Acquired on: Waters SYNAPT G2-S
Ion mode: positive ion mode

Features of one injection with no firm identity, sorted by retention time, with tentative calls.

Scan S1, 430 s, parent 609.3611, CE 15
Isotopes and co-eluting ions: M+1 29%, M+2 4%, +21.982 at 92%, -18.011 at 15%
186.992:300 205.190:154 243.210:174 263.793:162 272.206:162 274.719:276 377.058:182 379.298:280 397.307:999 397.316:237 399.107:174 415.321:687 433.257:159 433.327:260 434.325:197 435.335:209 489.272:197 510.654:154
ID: Tentative composition C33H53O10+.

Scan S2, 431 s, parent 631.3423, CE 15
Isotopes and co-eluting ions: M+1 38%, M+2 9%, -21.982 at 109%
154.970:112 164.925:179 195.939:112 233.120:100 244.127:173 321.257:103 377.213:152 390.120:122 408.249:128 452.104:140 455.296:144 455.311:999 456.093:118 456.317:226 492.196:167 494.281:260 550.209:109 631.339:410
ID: Likely formula C33H52O10 ([M+Na]+, ion C33H52NaO10+). This scan alone may not settle the call.
Fragment ions: 377.213 C16H34NaO8+ | 455.311 C27H44NaO4+ loss of C6H8O6 | 631.339 precursor

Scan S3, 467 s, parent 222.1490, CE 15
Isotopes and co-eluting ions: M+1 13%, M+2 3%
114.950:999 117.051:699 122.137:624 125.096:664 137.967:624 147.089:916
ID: Tentative composition C13H20NO2+. This scan alone may not settle the call. Much of the strong signal is not assigned to this ion.
